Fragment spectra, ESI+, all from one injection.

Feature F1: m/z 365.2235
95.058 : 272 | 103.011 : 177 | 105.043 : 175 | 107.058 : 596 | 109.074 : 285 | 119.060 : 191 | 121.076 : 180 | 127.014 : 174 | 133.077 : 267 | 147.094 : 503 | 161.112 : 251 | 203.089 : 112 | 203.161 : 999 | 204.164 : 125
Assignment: Fragments with one fitting formula: 121.076 C7H9N2+, 119.060 C7H7N2+. RT 4.5 min.

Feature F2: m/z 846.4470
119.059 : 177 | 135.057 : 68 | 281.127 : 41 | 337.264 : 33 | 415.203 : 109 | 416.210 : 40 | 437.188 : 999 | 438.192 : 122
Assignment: Best ion formula, uncertain: C48H64NO12+. This ion alone may not settle the call. RT 4.6 min.
Peaks: 437.188 C33H25O+

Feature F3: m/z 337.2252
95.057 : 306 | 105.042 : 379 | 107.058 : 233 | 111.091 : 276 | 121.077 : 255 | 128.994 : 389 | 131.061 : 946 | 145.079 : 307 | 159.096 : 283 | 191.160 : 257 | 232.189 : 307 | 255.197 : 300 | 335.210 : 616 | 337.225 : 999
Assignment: Fragments with one fitting formula: 111.091 C6H11N2+. RT 4.6 min.

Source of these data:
Organism listed for the study: Several mushrooms species
Instrument: impact HD
This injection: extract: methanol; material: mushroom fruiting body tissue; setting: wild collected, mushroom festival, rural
Project: Mount Pisgah Mushrooms 2019 Samples
